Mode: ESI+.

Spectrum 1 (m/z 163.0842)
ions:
- [92.048, 5, "C6H6N+ (loss of C3H5NO)"]
- [101.036, 1]
- [104.048, 3]
- [106.099, 1]
- [117.843, 1]
- [118.008, 1]
- [118.064, 3]
- [119.059, 5, "C7H7N2+ (loss of C2H4O)"]
- [120.062, 1]
- [125.971, 1]
- [131.002, 2]
- [131.060, 25, "C8H7N2+ (loss of CH4O)"]
- [132.068, 60]
- [133.072, 7]
- [145.076, 100, "C9H9N2+ (loss of H2O)"]
- [146.080, 7]
- [163.087, 33, "precursor"]
Identity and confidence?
[M+H]+ of C9H10N2O; best candidate, uncertain: 2-(1H-benzimidazol-2-yl)ethanol, OCCc1nc2ccccc2[nH]1. Likely class: Benzimidazoles. Retention 0.6 min.
Structure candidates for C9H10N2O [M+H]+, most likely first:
2-(1H-benzimidazol-2-yl)ethanol, OCCc1nc2ccccc2[nH]1 (0.66)
2-(1H-pyrrolo[3,2-b]pyridin-2-yl)ethanol, OCCc1cc2ncccc2[nH]1 (0.03)
none of these (0.31)

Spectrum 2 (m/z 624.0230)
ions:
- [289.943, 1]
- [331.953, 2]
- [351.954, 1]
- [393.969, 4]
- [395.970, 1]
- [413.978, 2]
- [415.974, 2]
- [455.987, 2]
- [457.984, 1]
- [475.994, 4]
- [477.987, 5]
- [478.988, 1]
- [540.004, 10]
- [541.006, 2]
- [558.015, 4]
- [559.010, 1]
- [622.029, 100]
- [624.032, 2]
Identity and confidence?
Reads as inorganic or metal-containing ion. A better scan would help confirm this. Retention 0.3 min.

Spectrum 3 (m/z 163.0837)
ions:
- [50.054, 4]
- [75.986, 3]
- [85.049, 4]
- [92.047, 7]
- [93.051, 6]
- [104.043, 5]
- [113.036, 8]
- [117.050, 3]
- [118.064, 5, "C8H8N+ (loss of CH3NO)"]
- [119.058, 18]
- [120.067, 5]
- [130.007, 4]
- [130.965, 5]
- [131.060, 49, "C8H7N2+ (loss of CH4O)"]
- [132.067, 45]
- [133.008, 2]
- [133.076, 10, "C8H9N2+ (loss of CH2O)"]
- [134.074, 5]
- [144.065, 5]
- [145.076, 100, "C9H9N2+ (loss of H2O)"]
- [146.080, 11]
- [147.001, 3]
- [161.133, 6]
- [163.087, 33, "precursor"]
Which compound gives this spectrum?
Likely formula C9H10N2O ([M+H]+, ion C9H11N2O+). Retention 0.6 min.

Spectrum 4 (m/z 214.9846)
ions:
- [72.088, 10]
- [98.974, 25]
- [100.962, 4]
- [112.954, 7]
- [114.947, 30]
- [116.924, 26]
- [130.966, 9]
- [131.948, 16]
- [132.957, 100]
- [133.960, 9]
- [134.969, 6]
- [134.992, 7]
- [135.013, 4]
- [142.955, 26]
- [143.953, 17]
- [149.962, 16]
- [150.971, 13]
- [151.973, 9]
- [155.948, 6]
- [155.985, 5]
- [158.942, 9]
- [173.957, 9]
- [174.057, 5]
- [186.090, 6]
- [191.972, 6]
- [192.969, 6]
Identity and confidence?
Reads as inorganic or metal-containing ion. Retention 0.1 min.

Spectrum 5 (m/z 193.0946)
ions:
- [67.929, 5]
- [75.049, 4]
- [104.051, 5, "C7H6N+ (loss of C3H7NO2)"]
- [107.032, 6]
- [118.059, 4]
- [120.043, 4, "C7H6NO+ (loss of C3H7NO)"]
- [120.064, 6]
- [120.080, 5, "C8H10N+ (loss of C2H3NO2)"]
- [125.939, 4]
- [130.070, 5]
- [133.079, 4]
- [134.047, 17]
- [134.069, 7]
- [135.053, 13]
- [145.073, 6]
- [146.084, 5]
- [147.055, 28, "C8H7N2O+ (loss of C2H6O)"]
- [147.094, 17]
- [148.063, 12]
- [149.066, 7]
- [157.077, 7, "C10H9N2+ (loss of 2 H2O)"]
- [159.073, 5]
- [160.067, 4]
- [161.071, 7, "C9H9N2O+ (loss of CH4O)"]
- [174.082, 4]
- [175.087, 100, "C10H11N2O+ (loss of H2O)"]
- [176.089, 11]
- [193.098, 30, "precursor"]
What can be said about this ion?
Tentative composition C10H13N2O2+. Retention 0.6 min.

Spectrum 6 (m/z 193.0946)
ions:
- [77.894, 8]
- [81.107, 7]
- [103.053, 9, "C8H7+ (loss of C2H6N2O2)"]
- [104.063, 7]
- [106.067, 12, "C7H8N+ (loss of C3H5NO2)"]
- [117.876, 11]
- [119.059, 16, "C7H7N2+ (loss of C3H6O2)"]
- [120.039, 8]
- [130.134, 8]
- [133.072, 8]
- [134.043, 15]
- [135.006, 8]
- [135.057, 17]
- [143.907, 9]
- [145.050, 8]
- [147.053, 38]
- [147.072, 12]
- [147.091, 30, "C9H11N2+ (loss of CH2O2)"]
- [148.061, 15]
- [149.065, 11]
- [149.082, 8]
- [160.092, 9]
- [174.075, 9]
- [174.099, 8]
- [175.087, 100, "C10H11N2O+ (loss of H2O)"]
- [176.092, 9]
- [176.130, 10]
- [193.097, 32, "precursor"]
Identity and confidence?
Likely formula C10H12N2O2 ([M+H]+, ion C10H13N2O2+). A better scan would help confirm this. Retention 0.6 min.

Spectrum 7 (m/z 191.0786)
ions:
- [55.923, 4]
- [92.054, 4]
- [104.045, 6]
- [111.986, 3]
- [117.921, 5]
- [119.060, 5, "C7H7N2+ (*c1nc2ccccc2[nH]1)"]
- [129.040, 4]
- [129.056, 6]
- [131.060, 100, "C8H7N2+ (*Cc1nc2ccccc2[nH]1)"]
- [131.941, 4]
- [132.065, 13]
- [140.116, 6]
- [142.969, 5]
- [144.818, 6]
- [145.074, 30, "C9H9N2+ (loss of CH2O2)"]
- [146.050, 3]
- [146.083, 7]
- [160.090, 3]
- [161.073, 6]
- [173.073, 54]
- [173.984, 7]
- [174.078, 4]
- [174.104, 5]
- [179.901, 3]
- [189.138, 6]
- [191.079, 19, "precursor"]
What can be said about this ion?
[M+H]+ of C10H10N2O2: Procodazole, O=C(O)CCc1nc2ccccc2[nH]1. Likely class: Benzimidazoles. A better scan would help confirm this. Retention 0.8 min.
Structure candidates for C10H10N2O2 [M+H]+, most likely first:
Procodazole, O=C(O)CCc1nc2ccccc2[nH]1 (0.92)
none of these (0.08)

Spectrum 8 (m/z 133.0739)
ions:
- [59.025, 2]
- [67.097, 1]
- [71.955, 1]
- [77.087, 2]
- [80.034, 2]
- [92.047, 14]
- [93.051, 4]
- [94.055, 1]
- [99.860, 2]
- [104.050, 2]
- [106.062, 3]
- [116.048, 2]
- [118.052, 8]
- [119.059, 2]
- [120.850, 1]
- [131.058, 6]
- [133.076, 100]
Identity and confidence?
Ion formula C8H9N2+; adduct and structure open. A better scan would help confirm this. Retention 0.6 min.

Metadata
MS platform: impact
Study design: Marine sea surface water and sea spray aerosol samples were collected over a period of weeks in a mesocosm-type study (CAICE). Surface water was extracted on C18 or carbon (CARB) solid-phase filters and compared with aerosol samples by LC-MS.
Method: injection 20 uL
Material: sea surface water
Extract: C18 solid-phase filter
Project: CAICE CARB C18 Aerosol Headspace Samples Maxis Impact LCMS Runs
Keywords: CAICE
